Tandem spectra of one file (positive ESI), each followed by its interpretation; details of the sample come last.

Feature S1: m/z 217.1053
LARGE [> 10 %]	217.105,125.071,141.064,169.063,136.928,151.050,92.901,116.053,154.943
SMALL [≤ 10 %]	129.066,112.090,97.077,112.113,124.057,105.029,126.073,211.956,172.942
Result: Fragments with one fitting formula: 97.077 C5H9N2+. Eluted at 33 s.

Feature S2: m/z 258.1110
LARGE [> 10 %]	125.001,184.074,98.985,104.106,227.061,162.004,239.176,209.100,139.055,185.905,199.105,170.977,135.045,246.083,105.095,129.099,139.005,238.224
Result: Best ion formula, uncertain: C8H21NO6P+. Some main peaks are unassigned, so the spectrum may be mixed. Eluted at 48 s.

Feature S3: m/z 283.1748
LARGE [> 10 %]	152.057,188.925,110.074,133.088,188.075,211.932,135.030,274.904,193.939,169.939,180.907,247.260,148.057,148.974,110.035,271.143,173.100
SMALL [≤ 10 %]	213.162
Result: No confident match or formula. Eluted at 55 s.

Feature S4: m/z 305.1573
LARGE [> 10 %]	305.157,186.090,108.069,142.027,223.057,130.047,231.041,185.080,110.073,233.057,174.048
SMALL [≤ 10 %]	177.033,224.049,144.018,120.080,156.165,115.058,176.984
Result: Fragments with one fitting formula: 120.080 C8H10N+. Often a marker: 120.080 (phenylalanine immonium); isomers are possible. Eluted at 57 s.

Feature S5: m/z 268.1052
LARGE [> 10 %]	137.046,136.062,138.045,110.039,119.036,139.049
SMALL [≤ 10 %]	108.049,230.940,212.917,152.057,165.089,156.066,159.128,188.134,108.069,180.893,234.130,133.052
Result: Best ion formula, uncertain: C10H14N5O4+. Eluted at 59 s.
Annotated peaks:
- 119.036 = C5H3N4+
- 136.062 = C5H6N5+
- 137.046 = C5H5N4O+
- 156.066 = C7H10NO3+

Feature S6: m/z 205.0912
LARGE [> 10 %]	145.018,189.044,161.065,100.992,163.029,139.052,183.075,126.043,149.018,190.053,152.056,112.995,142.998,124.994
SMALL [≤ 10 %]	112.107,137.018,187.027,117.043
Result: Not annotated. Eluted at 184 s.

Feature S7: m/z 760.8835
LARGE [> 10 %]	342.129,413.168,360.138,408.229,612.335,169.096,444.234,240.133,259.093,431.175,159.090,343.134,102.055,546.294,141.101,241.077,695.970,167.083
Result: Fragments with one fitting formula: 102.055 C4H8NO2+. Eluted at 185 s.

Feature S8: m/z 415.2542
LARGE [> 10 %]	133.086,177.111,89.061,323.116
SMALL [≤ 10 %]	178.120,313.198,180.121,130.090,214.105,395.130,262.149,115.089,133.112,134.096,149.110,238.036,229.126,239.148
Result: Likely Nonaethylene glycol, OCCOCCOCCOCCOCCOCCOCCOCCOCCO (C18H38O10, [M+H]+). Likely class: Organooxygen compounds. Eluted at 193 s.
Ranked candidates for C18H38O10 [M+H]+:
- Nonaethylene glycol, OCCOCCOCCOCCOCCOCCOCCOCCOCCO 0.81
- COCOCOCCCOCOCCCOCOCCCOCCOCCO 0.05
- OCCOCCOCCOCC(COCCO)COCCOCCOCCO 0.05
- none of these 0.09
Annotated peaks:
- 133.086 = C6H13O3+ from *CCOCCOCCO
- 177.111 = C8H17O4+ from *CCOCCOCCOCCO
- 239.148 = C10H23O6+ from *OCCOCCOCCOCCOCCO
- 313.198 = C17H29O5+

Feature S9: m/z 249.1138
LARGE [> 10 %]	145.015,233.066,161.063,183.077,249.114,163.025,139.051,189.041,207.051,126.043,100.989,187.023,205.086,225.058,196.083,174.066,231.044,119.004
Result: Unknown. Eluted at 210 s.

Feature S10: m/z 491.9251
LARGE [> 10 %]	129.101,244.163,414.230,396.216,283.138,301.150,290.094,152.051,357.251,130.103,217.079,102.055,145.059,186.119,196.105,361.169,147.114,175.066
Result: Fragments with one fitting formula: 102.055 C4H8NO2+. Eluted at 212 s.

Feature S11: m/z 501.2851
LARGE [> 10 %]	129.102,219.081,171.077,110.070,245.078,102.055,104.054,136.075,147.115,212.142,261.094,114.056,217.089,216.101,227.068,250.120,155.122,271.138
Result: Fragments with one fitting formula: 114.056 C5H8NO2+, 102.055 C4H8NO2+. Eluted at 213 s.

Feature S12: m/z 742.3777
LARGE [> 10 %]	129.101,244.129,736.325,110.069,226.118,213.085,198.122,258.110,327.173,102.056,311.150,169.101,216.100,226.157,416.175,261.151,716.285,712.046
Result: Fragments with one fitting formula: 169.101 C13H13+, 102.056 C4H8NO2+. Eluted at 215 s.

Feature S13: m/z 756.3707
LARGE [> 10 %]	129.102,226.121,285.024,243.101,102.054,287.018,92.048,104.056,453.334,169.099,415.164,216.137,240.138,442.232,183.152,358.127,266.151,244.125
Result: Fragments with one fitting formula: 102.054 C4H8NO2+. Eluted at 215 s.

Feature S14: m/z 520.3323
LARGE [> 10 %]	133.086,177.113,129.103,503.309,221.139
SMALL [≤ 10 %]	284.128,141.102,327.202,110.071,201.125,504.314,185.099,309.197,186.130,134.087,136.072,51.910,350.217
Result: Likely undecaethylene glycol, OCCOCCOCCOCCOCCOCCOCCOCCOCCOCCOCCO (C22H46O12, [M+NH4]+). Likely class: Organooxygen compounds. Eluted at 217 s.
Ranked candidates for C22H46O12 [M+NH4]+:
- undecaethylene glycol, OCCOCCOCCOCCOCCOCCOCCOCCOCCOCCOCCO 0.85
- none of these 0.15
Annotated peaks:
- 133.086 = C6H13O3+ from *CCOCCOCCO
- 177.113 = C8H17O4+ from *CCOCCOCCOCCO
- 221.139 = C10H21O5+ from *CCOCCOCCOCCOCCO
- 327.202 = C14H31O8+ from *OCCOCCOCCOCCOCCOCCOCCO
- 503.309 = C22H47O12+ (loss of NH3)

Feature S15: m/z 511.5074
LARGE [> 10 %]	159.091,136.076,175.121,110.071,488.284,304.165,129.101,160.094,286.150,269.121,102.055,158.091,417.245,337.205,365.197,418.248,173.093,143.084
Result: Fragments with one fitting formula: 102.055 C4H8NO2+. Eluted at 219 s.

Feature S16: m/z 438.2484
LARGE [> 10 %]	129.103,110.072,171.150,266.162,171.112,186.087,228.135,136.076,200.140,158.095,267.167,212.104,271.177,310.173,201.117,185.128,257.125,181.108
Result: Formula candidates: C24H32N5O3+ (92% of fragment height). Fragments with one fitting formula: 171.150 C9H19N2O+. Eluted at 222 s.

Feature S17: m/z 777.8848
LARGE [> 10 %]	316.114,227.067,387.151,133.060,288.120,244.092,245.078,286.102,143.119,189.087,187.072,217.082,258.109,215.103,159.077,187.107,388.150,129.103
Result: Fragments with one fitting formula: 143.119 C7H15N2O+. Eluted at 224 s.

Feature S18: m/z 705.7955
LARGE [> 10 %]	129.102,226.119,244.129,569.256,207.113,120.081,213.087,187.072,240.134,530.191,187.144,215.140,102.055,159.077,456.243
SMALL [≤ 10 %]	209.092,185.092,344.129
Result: Fragments with one fitting formula: 120.081 C8H10N+, 102.055 C4H8NO2+. Often a marker: 120.081 (phenylalanine immonium); isomers are possible. Eluted at 225 s.

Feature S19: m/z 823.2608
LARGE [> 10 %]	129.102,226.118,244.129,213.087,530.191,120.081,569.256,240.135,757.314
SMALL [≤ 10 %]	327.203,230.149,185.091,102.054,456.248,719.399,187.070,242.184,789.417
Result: Fragments with one fitting formula: 120.081 C8H10N+, 102.054 C4H8NO2+. Eluted at 225 s.

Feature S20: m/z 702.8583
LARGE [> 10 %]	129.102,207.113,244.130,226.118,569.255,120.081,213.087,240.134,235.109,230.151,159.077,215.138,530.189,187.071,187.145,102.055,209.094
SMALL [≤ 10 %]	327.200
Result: Fragments with one fitting formula: 120.081 C8H10N+, 102.055 C4H8NO2+. Often a marker: 120.081 (phenylalanine immonium); isomers are possible. Eluted at 225 s.

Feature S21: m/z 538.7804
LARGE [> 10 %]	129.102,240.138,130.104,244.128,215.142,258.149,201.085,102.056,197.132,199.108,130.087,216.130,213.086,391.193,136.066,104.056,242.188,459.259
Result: Fragments with one fitting formula: 130.087 C6H12NO2+. Eluted at 227 s.

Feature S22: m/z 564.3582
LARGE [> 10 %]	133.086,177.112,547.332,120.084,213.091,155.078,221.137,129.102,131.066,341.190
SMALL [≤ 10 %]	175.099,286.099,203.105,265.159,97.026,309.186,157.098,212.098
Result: Likely dodecaethylene glycol, OCCOCCOCCOCCOCCOCCOCCOCCOCCOCCOCCOCCO (C24H50O13, [M+NH4]+). Likely class: Organooxygen compounds. Eluted at 227 s.
Ranked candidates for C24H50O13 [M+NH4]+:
- dodecaethylene glycol, OCCOCCOCCOCCOCCOCCOCCOCCOCCOCCOCCOCCO 0.85
- none of these 0.15
Annotated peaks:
- 133.086 = C6H13O3+ from *CCOCCOCCO
- 177.112 = C8H17O4+ from *CCOCCOCCOCCO
- 203.105 = C13H15O2+
- 213.091 = C14H13O2+
- 221.137 = C10H21O5+ from *CCOCCOCCOCCOCCO
- 265.159 = C19H21O+
- 309.186 = C21H25O2+
- 547.332 = C24H51O13+ (loss of NH3)

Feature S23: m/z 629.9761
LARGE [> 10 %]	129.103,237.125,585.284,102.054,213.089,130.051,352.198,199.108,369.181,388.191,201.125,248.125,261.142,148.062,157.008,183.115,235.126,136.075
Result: Fragments with one fitting formula: 102.054 C4H8NO2+. Eluted at 230 s.

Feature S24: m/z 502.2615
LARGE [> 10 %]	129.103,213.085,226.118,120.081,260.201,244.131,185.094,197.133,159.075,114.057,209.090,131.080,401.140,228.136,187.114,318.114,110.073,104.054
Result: Fragments with one fitting formula: 131.080 C5H11N2O2+, 120.081 C8H10N+. Often a marker: 120.081 (phenylalanine immonium); isomers are possible. Eluted at 239 s.

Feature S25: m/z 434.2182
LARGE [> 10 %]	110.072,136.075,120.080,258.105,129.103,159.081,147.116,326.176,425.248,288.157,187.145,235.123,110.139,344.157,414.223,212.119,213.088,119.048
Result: Fragments with one fitting formula: 147.116 C11H15+, 120.080 C8H10N+. Often a marker: 120.080 (phenylalanine immonium); isomers are possible. Eluted at 243 s.

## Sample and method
Species: Homo sapiens
Mass spectrometer: maXis
Preparation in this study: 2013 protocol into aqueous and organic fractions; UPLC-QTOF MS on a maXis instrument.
Method: aqueous extract, maXis
Material: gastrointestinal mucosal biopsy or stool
Project: Human dataset
